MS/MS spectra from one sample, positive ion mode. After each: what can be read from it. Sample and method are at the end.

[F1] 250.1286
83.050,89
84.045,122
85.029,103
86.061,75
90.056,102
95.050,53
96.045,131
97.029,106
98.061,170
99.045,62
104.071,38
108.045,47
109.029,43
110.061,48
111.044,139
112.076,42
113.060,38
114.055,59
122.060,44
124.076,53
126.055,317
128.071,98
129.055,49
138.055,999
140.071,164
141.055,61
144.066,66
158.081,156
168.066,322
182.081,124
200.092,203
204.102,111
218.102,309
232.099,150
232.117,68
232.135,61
Mass differences fit CH4O to 218.102. Peaks explained: 168.066 C8H10NO3+, 138.055 C7H8NO2+. [M+H]+ of C10H19NO6; a weak lead is COC1OC(CO)C(OC)C(O)C1NC(C)=O or something close to it. Likely class: Organooxygen compounds. Estimated probability 0.50. RT 0.9 min.

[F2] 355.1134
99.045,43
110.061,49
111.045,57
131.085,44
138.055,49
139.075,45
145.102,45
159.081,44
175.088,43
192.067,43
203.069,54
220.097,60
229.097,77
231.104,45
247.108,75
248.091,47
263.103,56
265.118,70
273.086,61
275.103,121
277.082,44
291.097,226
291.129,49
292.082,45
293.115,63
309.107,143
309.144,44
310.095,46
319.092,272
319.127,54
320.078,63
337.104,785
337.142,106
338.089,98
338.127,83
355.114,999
Mass differences fit NH3 to 338.089, H2O to 337.104. Peaks explained: 338.089 C15H16NO8+, 337.104 C15H17N2O7+, 275.103 C14H15N2O4+. Likely formula C15H18N2O8 ([M+H]+, ion C15H19N2O8+). Estimated probability 0.85. RT 1.0 min.

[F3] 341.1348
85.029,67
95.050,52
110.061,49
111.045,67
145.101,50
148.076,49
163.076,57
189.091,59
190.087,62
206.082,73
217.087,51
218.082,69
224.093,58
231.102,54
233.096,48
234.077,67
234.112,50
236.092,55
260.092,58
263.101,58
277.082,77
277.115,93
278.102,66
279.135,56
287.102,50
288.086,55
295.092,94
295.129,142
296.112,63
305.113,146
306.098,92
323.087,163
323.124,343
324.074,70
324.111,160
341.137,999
Mass differences fit H2O to 323.124, H2O + NH3 to 306.098, CH2O2 to 295.129. Fragments: 323.124 C15H19N2O6+, 306.098 C15H16NO6+, 295.129 C14H19N2O5+. Likely formula C15H20N2O7 ([M+H]+, ion C15H21N2O7+). Likely class: Carboxylic acids and derivatives. Estimated probability 0.84. RT 1.0 min.

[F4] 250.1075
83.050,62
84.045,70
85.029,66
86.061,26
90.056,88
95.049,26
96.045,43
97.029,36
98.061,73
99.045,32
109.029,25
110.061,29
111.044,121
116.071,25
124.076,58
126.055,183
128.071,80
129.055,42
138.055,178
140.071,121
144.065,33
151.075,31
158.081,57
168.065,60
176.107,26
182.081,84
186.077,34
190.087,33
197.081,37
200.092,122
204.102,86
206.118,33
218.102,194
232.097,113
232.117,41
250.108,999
Mass differences fit H2O to 232.097, CO2 to 206.118, CH2O2 to 204.102, C2H4O2 to 190.087. Peaks explained: 200.092 C9H14NO4+, 138.055 C7H8NO2+, 126.055 C6H8NO2+. Ion formula C13H16NO4+; adduct and structure open. Estimated probability 0.99. RT 1.0 min.

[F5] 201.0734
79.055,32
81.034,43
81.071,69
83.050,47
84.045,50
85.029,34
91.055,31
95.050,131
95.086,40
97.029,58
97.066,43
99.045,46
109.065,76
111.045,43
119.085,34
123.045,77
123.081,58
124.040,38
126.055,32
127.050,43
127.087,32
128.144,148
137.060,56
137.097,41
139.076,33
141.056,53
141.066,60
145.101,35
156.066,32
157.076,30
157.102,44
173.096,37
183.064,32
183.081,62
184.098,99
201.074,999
Mass differences fit H2O to 183.064. By mass alone: 141.066 C6H9N2O2+, 127.050 C5H7N2O2+, 124.040 C6H6NO2+. No formula scored well. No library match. RT 1.0 min.

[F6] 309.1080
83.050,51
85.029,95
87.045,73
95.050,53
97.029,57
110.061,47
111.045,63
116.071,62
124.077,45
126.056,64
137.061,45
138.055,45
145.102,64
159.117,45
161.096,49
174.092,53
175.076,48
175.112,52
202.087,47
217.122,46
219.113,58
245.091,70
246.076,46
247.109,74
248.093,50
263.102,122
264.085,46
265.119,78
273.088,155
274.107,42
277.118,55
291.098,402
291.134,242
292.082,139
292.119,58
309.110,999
Mass differences fit NH3 to 292.082, H2O to 291.098, 2 H2O to 273.088, CH2O2 to 263.102. Peaks explained: 292.082 C14H14NO6+, 291.098 C14H15N2O5+, 273.088 C14H13N2O4+, 265.119 C13H17N2O4+, 247.109 C13H15N2O3+, 85.029 C4H5O2+. Likely formula C14H16N2O6 ([M+H]+, ion C14H17N2O6+). Estimated probability 0.81. RT 1.0 min.
Structure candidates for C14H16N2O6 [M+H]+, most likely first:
- Indicaxanthin, O=C([O-])C1=CC(=CC=[N+]2CCCC2C(=O)O)CC(C(=O)O)N1, p=0.10
- not listed, p=0.90

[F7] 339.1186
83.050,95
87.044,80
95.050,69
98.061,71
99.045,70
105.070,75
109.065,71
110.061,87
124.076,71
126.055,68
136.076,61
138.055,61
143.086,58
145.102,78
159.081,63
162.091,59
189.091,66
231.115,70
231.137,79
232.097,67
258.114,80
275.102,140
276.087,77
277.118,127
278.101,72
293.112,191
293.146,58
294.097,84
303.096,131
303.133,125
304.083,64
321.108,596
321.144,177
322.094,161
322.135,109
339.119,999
Mass differences fit H2O to 321.108, H2O + NH3 to 304.083, CH3NO to 294.097. Assigned ions: 277.118 C14H17N2O4+, 83.050 C5H7O+. Ion formula C15H19N2O7+; adduct and structure open. RT 1.0 min.

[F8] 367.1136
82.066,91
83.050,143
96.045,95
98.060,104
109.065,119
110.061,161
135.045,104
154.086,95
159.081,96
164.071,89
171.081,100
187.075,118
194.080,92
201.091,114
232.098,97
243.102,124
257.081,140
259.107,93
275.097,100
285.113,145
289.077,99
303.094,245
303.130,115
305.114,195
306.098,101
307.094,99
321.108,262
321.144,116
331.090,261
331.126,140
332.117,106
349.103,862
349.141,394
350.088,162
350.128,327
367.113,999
Mass differences fit NH3 to 350.088, C2H4O2 to 307.094. Main product ions: 350.088 C16H16NO8+, 305.114 C15H17N2O5+, 243.102 C15H15O3+, 110.061 C6H8NO+, 109.065 C7H9O+, 83.050 C5H7O+. Ion formula C16H19N2O8+; adduct and structure open. RT 1.0 min.

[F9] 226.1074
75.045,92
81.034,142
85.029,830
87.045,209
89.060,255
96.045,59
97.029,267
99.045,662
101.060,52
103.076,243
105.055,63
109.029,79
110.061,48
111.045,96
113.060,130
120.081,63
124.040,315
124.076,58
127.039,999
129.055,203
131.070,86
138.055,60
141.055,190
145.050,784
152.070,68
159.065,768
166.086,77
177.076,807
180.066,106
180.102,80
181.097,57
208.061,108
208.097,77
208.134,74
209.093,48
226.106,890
Mass differences fit C2H6O to 180.066. By mass alone: 127.039 C6H7O3+, 99.045 C5H7O2+, 85.029 C4H5O2+. No formula scored well. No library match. RT 1.0 min.

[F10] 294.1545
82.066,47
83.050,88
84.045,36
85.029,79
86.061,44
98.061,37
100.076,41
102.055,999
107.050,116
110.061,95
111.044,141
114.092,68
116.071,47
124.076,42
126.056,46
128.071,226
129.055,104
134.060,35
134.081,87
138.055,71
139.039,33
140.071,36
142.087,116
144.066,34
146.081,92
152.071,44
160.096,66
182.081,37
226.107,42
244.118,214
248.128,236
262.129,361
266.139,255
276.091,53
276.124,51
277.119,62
Mass differences fit CH4O to 262.129. Fragment formulas: 262.129 C11H20NO6+, 102.055 C4H8NO2+. Likely formula C12H23NO7 ([M+H]+, ion C12H24NO7+). Estimated probability 0.82. RT 1.0 min.

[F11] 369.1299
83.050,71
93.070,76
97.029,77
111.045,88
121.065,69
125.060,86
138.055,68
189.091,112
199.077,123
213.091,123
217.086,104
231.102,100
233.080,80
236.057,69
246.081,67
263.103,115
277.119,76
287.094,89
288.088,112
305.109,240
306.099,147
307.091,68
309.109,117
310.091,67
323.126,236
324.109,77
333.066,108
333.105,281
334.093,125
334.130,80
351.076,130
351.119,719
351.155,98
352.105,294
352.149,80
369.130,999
Mass differences fit NH3 to 352.105, H2O + NH3 to 334.093, CH2O2 to 323.126, C2H4O2 to 309.109. Ion formula probably C16H21N2O8+. This scan alone may not settle the call. Estimated probability 0.90. RT 1.1 min.

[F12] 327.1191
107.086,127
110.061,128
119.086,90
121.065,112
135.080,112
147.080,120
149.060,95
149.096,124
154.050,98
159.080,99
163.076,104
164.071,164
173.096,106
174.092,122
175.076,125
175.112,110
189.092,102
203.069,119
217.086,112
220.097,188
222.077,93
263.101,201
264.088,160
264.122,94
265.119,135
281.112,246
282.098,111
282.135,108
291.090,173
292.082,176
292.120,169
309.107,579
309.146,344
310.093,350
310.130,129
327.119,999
Mass differences fit NH3 to 310.093, H2O + NH3 to 292.082, CH3NO to 282.098. Fragment formulas: 310.093 C14H16NO7+, 292.082 C14H14NO6+, 220.097 C12H14NO3+, 164.071 C9H10NO2+. Ion formula C14H19N2O7+; adduct and structure open. Estimated probability 0.95. RT 1.1 min.

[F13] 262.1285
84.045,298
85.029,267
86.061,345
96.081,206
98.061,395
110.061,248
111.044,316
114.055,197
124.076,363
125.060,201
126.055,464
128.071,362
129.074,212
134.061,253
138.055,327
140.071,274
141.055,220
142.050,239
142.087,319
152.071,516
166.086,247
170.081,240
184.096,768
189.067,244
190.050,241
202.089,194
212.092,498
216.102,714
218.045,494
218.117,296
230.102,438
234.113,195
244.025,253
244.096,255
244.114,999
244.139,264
Mass differences fit CH4O to 230.102. Assigned ions: 230.102 C10H16NO5+, 212.092 C10H14NO4+, 152.071 C8H10NO2+, 126.055 C6H8NO2+, 124.076 C7H10NO+, 98.061 C5H8NO+. Likely formula C11H19NO6 ([M+H]+, ion C11H20NO6+). Estimated probability 0.83. RT 1.1 min.

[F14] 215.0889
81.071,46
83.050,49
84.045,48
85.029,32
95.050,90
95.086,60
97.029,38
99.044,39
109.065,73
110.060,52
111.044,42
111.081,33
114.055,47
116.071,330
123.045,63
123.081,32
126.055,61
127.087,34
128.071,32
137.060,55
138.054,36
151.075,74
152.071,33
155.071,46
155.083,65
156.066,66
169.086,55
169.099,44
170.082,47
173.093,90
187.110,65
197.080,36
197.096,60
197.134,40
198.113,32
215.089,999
Mass differences fit H2O to 197.080. Assigned ions: 109.065 C7H9O+, 95.050 C6H7O+. Likely formula C8H16O5 ([M+Na]+, ion C8H16NaO5+). RT 1.2 min.

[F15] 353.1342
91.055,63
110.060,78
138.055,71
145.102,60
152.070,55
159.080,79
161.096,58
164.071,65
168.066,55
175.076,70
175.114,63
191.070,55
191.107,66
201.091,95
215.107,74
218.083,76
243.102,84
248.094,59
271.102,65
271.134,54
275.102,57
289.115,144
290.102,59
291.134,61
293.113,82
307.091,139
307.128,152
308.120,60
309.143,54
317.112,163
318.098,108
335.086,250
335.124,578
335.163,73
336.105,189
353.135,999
Mass differences fit H2O to 335.124, H2O + NH3 to 318.098, C2H4O2 to 293.113. Main product ions: 335.124 C16H19N2O6+, 318.098 C16H16NO6+, 243.102 C15H15O3+, 201.091 C13H13O2+. Ion formula probably C16H21N2O7+. Estimated probability 0.75. RT 1.2 min.

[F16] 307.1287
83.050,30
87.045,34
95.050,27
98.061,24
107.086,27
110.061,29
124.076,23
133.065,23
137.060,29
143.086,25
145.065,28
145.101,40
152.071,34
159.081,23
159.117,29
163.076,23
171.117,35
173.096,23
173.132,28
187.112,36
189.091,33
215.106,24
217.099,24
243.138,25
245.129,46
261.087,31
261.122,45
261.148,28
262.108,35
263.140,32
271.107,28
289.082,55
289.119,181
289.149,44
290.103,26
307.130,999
Mass differences fit H2O to 289.119, CO2 to 263.140, CH3NO to 262.108, C2H6O to 261.087. Assigned ions: 289.119 C15H17N2O4+, 262.108 C14H16NO4+, 245.129 C14H17N2O2+, 187.112 C13H15O+, 171.117 C13H15+, 152.071 C8H10NO2+. Likely formula C15H18N2O5 ([M+H]+, ion C15H19N2O5+). Estimated probability 0.74. RT 1.3 min.

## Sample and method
Source given for the study: environmental samples
Mass spectrometer: Q Exactive
Preparation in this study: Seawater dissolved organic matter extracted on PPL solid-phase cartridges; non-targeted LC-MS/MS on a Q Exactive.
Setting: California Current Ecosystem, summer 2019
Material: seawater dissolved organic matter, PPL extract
Extract: PPL solid-phase extraction
Project: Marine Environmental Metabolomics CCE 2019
